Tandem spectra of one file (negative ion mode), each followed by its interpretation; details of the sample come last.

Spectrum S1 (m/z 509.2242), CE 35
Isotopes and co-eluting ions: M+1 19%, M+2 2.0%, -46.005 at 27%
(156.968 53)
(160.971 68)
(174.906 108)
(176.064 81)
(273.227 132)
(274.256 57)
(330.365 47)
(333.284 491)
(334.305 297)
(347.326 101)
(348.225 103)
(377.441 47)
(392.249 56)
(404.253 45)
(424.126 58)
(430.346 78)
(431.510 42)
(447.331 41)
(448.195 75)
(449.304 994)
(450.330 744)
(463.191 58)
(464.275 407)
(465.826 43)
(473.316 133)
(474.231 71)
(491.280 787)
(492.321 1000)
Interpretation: Best ion formula, uncertain: C22H37O13-. A better scan would help confirm this. Much of the strong signal is not assigned to this ion. Observed at 41.2 min.

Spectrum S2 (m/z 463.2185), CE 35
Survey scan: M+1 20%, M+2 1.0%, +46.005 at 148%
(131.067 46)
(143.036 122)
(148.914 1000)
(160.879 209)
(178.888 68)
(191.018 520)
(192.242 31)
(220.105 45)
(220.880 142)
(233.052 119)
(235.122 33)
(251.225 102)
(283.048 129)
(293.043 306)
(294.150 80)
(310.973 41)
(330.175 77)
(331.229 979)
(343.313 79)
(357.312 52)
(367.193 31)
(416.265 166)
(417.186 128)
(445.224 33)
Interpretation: Best ion formula, uncertain: C21H35O11-. A better scan would help confirm this. Much of the strong signal is not assigned to this ion. Observed at 40.9 min.

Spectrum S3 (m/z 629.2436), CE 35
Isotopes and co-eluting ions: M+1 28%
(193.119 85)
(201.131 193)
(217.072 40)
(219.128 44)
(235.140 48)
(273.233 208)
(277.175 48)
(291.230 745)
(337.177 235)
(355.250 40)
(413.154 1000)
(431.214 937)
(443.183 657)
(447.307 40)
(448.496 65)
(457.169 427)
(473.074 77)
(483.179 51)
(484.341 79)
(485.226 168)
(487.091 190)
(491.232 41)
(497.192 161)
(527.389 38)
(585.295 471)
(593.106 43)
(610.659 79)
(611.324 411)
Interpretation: Best ion formula, uncertain: C29H41O15-. A better scan would help confirm this. Much of the strong signal is not assigned to this ion. Observed at 41.3 min.

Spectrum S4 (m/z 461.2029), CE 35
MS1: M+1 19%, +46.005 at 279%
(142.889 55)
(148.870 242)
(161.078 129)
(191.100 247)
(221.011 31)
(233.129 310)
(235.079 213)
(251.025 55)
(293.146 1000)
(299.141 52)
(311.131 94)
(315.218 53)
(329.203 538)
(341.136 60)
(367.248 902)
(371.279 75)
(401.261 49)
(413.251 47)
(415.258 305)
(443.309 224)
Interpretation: Best ion formula, uncertain: C21H33O11-. A better scan would help confirm this. Much of the strong signal is not assigned to this ion. Observed at 41.3 min.

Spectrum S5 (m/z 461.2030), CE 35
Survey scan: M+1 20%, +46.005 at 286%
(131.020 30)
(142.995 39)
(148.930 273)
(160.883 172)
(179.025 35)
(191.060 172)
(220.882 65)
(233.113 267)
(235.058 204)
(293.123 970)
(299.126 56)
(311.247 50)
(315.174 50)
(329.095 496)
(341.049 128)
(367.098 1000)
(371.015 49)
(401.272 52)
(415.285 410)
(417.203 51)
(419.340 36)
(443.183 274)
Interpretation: Best ion formula, uncertain: C21H33O11-. A better scan would help confirm this. Much of the strong signal is not assigned to this ion. Observed at 41.2 min.

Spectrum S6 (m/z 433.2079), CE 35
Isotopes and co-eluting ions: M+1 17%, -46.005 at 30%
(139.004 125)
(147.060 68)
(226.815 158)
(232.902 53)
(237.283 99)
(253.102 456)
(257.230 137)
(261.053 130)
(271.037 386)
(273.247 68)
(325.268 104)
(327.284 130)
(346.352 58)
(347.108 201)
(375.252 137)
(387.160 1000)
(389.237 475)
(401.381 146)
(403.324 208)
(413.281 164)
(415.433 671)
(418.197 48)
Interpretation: Composition C20H33O10-; not identified further. A better scan would help confirm this. Much of the strong signal is not assigned to this ion. Observed at 40.8 min.

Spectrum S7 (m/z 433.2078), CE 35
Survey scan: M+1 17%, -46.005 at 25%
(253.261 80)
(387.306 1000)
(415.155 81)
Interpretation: Composition C20H33O10-; not identified further. A better scan would help confirm this. Much of the strong signal is not assigned to this ion. Observed at 40.9 min.

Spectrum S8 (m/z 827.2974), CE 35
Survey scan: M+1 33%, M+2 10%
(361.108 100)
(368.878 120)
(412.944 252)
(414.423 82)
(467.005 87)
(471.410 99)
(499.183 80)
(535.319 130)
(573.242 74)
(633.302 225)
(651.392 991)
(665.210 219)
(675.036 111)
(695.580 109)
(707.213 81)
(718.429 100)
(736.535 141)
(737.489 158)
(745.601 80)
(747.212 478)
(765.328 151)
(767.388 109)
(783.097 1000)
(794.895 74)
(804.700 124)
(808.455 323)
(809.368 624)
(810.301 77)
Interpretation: Best ion formula, uncertain: C38H51O20-. Much of the strong signal is not assigned to this ion. Observed at 41.2 min.

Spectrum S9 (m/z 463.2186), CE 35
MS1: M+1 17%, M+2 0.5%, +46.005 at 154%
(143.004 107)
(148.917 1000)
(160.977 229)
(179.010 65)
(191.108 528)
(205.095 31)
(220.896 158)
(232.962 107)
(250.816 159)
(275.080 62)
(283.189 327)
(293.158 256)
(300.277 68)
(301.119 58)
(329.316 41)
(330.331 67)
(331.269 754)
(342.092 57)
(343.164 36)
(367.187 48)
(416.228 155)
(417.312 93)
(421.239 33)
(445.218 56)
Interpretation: Best ion formula, uncertain: C21H35O11-. A better scan would help confirm this. Much of the strong signal is not assigned to this ion. Observed at 40.9 min.

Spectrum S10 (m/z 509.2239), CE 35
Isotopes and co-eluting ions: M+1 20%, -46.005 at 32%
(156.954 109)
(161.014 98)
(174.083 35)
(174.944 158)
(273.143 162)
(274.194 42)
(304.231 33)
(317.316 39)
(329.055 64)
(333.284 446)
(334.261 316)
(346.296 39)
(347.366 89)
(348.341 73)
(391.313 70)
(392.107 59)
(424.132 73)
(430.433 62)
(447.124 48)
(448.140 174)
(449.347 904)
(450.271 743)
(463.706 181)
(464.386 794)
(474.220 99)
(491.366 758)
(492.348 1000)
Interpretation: Best ion formula, uncertain: C22H37O13-. A better scan would help confirm this. Much of the strong signal is not assigned to this ion. Observed at 41.3 min.

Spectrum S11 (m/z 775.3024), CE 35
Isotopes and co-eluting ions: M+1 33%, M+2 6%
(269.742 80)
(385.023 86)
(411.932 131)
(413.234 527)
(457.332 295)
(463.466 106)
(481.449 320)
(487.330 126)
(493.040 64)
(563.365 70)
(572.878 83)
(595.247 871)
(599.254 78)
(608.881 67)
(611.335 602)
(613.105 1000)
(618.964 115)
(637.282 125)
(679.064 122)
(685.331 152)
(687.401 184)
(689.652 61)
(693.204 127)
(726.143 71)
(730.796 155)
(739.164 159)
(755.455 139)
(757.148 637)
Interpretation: Best ion formula, uncertain: C35H51O19-. Much of the strong signal is not assigned to this ion. Observed at 41.0 min.

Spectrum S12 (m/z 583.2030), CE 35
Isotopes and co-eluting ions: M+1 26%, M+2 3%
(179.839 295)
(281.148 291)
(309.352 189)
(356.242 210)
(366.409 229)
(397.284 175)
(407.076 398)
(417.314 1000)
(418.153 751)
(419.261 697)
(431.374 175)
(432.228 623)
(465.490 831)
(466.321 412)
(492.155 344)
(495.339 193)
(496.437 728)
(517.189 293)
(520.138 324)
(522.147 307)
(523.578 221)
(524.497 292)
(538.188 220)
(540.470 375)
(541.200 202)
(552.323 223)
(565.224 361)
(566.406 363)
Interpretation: Best ion formula, uncertain: C27H35O14-. A better scan would help confirm this. Much of the strong signal is not assigned to this ion. Observed at 40.8 min.

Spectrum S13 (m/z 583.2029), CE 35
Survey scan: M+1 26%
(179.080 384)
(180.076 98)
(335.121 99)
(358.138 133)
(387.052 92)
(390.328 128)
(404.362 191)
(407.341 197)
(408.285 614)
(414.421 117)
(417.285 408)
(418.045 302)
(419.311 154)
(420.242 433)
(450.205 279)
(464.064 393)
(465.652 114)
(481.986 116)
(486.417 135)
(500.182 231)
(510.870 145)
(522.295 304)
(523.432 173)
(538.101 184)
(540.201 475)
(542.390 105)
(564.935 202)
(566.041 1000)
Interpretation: Best ion formula, uncertain: C27H35O14-. A better scan would help confirm this. Much of the strong signal is not assigned to this ion. Observed at 40.7 min.

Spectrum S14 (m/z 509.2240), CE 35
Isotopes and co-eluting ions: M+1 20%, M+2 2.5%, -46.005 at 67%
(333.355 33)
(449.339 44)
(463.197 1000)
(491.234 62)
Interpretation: Best ion formula, uncertain: C22H37O13-. This ion alone may not settle the call. Much of the strong signal is not assigned to this ion. Observed at 40.8 min.

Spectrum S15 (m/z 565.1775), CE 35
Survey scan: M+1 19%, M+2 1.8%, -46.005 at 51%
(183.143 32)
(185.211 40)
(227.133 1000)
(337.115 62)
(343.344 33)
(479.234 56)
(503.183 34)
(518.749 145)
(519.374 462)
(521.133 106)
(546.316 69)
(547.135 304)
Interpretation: Best ion formula, uncertain: C23H33O16-. A better scan would help confirm this. Much of the strong signal is not assigned to this ion. Observed at 40.8 min.

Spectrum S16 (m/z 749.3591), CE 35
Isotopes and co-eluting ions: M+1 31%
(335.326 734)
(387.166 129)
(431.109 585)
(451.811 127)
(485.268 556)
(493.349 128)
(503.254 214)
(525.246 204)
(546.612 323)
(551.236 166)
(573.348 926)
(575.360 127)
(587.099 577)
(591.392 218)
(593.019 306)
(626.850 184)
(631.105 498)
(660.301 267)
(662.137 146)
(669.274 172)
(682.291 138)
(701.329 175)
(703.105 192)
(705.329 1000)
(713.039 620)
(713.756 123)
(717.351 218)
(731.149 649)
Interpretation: Formula: undetermined. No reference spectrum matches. Observed at 41.0 min.

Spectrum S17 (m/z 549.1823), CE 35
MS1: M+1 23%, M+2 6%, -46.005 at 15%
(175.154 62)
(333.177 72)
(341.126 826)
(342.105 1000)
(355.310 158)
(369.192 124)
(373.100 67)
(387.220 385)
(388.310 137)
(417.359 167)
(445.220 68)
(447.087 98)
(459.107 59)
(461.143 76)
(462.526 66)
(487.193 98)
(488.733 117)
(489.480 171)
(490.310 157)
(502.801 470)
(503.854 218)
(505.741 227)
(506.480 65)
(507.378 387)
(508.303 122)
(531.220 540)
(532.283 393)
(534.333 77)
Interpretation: Best ion formula, uncertain: C23H33O15-. Much of the strong signal is not assigned to this ion. Observed at 40.8 min.

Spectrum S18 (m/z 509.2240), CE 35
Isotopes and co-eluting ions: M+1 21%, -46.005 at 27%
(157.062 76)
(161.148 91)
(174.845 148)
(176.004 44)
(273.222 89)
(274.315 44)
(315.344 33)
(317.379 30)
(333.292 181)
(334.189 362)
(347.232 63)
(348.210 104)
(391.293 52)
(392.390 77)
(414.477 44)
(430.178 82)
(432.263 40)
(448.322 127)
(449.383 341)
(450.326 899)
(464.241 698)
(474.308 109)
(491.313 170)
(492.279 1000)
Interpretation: Best ion formula, uncertain: C22H37O13-. A better scan would help confirm this. Much of the strong signal is not assigned to this ion. Observed at 41.2 min.

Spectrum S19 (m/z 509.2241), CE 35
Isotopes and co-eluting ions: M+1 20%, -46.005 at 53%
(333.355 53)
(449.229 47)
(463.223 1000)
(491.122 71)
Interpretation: Best ion formula, uncertain: C22H37O13-. A better scan would help confirm this. Observed at 40.8 min.

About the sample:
Listed for the study as a whole: Petroselinum crispum, blank sample
Acquired on: LTQ-FT (Thermo Fisher Scientific)
Sample metadata: tissue: shoot; organism: Petroselinum crispum; treatment: greenhouse grown, 15N labeled; cultivar: Paramount
Project: LC-MS analysis of parsley
